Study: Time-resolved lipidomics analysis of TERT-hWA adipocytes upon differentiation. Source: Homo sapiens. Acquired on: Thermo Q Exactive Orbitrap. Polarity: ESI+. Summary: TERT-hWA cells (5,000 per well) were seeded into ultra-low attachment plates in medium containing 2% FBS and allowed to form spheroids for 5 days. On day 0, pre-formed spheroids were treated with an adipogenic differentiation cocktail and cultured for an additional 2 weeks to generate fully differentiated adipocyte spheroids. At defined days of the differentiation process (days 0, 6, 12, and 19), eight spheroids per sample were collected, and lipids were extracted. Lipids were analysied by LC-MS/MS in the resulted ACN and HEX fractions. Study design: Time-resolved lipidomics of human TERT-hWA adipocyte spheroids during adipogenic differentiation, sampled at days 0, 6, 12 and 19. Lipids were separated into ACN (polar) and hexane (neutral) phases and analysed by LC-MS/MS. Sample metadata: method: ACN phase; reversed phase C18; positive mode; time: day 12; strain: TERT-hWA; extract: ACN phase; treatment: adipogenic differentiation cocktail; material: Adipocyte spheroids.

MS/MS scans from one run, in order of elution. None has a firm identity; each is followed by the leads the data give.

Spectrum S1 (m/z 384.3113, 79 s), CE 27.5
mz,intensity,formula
103.076,100,C5H11O2+
66.051,10,
59.050,10,C3H7O+
80.949,7,
66.053,7,
163.133,7,C8H19O3+
343.132,6,
87.045,6,C4H7O2+
119.071,5,C5H11O3+
97.008,5,
82.946,4,
Result: Best ion formula, uncertain: C22H42NO4+. The spectrum may be mixed.

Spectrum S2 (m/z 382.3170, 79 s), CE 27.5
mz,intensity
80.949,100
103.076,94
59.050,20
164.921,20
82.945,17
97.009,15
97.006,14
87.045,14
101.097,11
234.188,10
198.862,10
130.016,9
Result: By mass alone: 103.076 C5H11O2+, 101.097 C6H13O+, 87.045 C4H7O2+.

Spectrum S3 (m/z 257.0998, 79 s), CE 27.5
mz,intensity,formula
257.100,100,C10H18NaO6+ (precursor)
240.097,76,
80.949,29,
82.946,8,
99.081,5,C6H11O+
Result: Best ion formula, uncertain: C10H18NaO6+. The call may need more than this one scan.

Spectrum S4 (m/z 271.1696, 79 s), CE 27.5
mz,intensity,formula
271.170,100,C18H23O2+ (precursor)
159.021,5,
253.159,5,C18H21O+
57.071,4,C4H9+
82.945,3,
95.086,3,C7H11+
97.006,2,
81.070,2,C6H9+
219.078,2,
97.009,2,
69.071,2,C5H9+
80.949,1,
109.101,1,C8H13+
197.133,1,C15H17+
Result: Best ion formula, uncertain: C18H23O2+. The spectrum may be mixed.

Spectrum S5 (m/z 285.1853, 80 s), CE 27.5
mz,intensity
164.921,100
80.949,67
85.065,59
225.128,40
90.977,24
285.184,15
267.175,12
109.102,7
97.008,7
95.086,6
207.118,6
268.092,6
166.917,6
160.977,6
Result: Best ion formula, uncertain: C19H25O2+. The call may need more than this one scan. Much of the strong signal is not assigned to this ion. The spectrum may be mixed.

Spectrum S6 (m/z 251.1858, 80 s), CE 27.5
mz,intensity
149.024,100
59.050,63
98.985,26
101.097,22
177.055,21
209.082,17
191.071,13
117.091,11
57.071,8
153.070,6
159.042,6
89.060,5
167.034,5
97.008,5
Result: Best ion formula, uncertain: C12H27O5+. A better scan would help confirm this. The spectrum may be mixed.

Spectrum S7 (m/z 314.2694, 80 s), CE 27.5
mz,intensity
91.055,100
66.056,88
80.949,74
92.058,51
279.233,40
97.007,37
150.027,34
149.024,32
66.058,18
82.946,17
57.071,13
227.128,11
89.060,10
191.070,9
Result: A weak lead: FA 18:2;O, C18H32O3, [M+NH4]+. The spectrum may be mixed.

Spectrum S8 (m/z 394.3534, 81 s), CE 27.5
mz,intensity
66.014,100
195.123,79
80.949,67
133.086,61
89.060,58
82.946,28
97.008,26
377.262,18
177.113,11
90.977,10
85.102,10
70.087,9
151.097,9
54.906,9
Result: Ion formula C21H48NO5+; adduct and structure open. A better scan would help confirm this. Much of the strong signal is not assigned to this ion.
